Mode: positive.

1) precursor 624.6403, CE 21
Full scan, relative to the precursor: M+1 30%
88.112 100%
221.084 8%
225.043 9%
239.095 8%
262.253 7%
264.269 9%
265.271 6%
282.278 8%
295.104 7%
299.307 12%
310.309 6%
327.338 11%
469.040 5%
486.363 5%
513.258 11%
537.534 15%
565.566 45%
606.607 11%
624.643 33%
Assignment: Neutral losses: C3H9N to 565.566. Candidate ion formulas, none certain: C39H82N3O2+, score 0.40. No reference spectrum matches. Elutes at 8.8 min.

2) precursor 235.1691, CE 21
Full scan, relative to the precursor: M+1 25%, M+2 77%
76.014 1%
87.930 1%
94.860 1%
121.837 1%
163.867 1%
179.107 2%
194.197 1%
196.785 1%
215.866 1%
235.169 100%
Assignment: Ion C15H23O2+, likely [M+H]+ of C15H22O2; structure open. Elutes at 8.8 min.

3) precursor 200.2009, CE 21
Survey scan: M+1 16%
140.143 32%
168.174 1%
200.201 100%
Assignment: Ion C12H26NO+, likely [M+H]+ of C12H25NO; structure open. Elutes at 8.8 min.
Assigned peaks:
200.201 precursor
140.143 C9H18N+ (C3H8O lost)

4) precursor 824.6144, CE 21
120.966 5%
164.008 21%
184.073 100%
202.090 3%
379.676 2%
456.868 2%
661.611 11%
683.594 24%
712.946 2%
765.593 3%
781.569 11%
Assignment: Best ion formula, uncertain: C45H88NNaO8P+. Class: Glycerophospholipids. The spectrum may be mixed. Elutes at 8.8 min.
Assigned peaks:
683.594 C43H80NaO4+ (C2H8NO4P lost)
164.008 C2H8NNaO4P+

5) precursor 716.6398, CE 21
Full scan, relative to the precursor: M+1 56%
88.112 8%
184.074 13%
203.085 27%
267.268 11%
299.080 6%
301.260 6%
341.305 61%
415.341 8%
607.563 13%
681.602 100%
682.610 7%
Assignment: [M+NH4]+ of C42H82O7; a weak lead is CCCCCCCCCCCCCCCCCC(=O)OCC(O)COCC(CO)OC(=O)CCCCCCCCCCCCCCCCC or something close to it. Class: Glycerolipids. Elutes at 8.8 min.
Assigned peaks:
681.602 C42H81O6+ (H2O + NH3 lost)
415.341 C24H47O5+
341.305 C21H41O3+
267.268 C18H35O+
184.074 C9H12O4+•
Ranked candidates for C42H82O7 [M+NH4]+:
CCCCCCCCCCCCCCCCCC(=O)OCC(O)COCC(O)COC(=O)CCCCCCCCCCCCCCCCC 0.12
CCCCCCCCCCCCCCCCCC(=O)OCC(COCC(O)CO)OC(=O)CCCCCCCCCCCCCCCCC 0.07
CCCCCCCCCCCCCCCCCC(=O)OC(CO)COCC(CO)OC(=O)CCCCCCCCCCCCCCCCC 0.06
CCCCCCCCCCCCCCCCCC(=O)OCC(O)COCC(CO)OC(=O)CCCCCCCCCCCCCCCCC 0.04
CCCCCCCCCCCCCCCCCC(=O)OCC(COC(=O)CCCCCCCCCCCCCCCCC)OCC(O)CO (in silico) 0.03
none of these 0.68

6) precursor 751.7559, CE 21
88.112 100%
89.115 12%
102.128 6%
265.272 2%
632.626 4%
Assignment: Formula: undetermined. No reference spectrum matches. The spectrum may be mixed. Elutes at 8.9 min.

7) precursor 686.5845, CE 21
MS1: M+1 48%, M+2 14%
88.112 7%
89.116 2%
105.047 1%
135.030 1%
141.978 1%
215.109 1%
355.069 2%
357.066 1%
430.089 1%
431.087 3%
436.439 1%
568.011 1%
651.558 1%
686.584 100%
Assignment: The ion is C42H81KNO3+. Another ion of the same compound would help confirm this. Elutes at 8.9 min.

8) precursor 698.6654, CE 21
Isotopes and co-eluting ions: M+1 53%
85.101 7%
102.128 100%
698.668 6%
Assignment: Best ion formula, uncertain: C43H88NO5+. Elutes at 8.9 min.
Assigned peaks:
698.668 precursor
85.101 C6H13+

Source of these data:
Organism: Homo sapiens; human cytomegalovirus
Mass spectrometer: Thermo Orbitrap Exploris 240
Study design: Human foreskin fibroblasts infected with HCMV were treated with the viral DNA synthesis inhibitor phosphonoacetic acid or water vehicle. The study tests whether late viral gene expression is required for the increase in phosphatidylcholine lipids seen in infection.
Preparation in this study: Cells scraped in cold 50% methanol, two chloroform extractions, dried under nitrogen, resuspended in chloroform:methanol:isopropanol 1:1:1. Reversed-phase Kinetex C18 LC, Orbitrap Exploris 240, positive mode.
This injection: time: 72 hours post infection; material: cultured primary fibroblast cells; dose: 100 ug/mL; method: positive mode, reversed phase C18; strain: primary human foreskin fibroblasts (HFF); treatment: HCMV infection with phosphonoacetic acid
Project: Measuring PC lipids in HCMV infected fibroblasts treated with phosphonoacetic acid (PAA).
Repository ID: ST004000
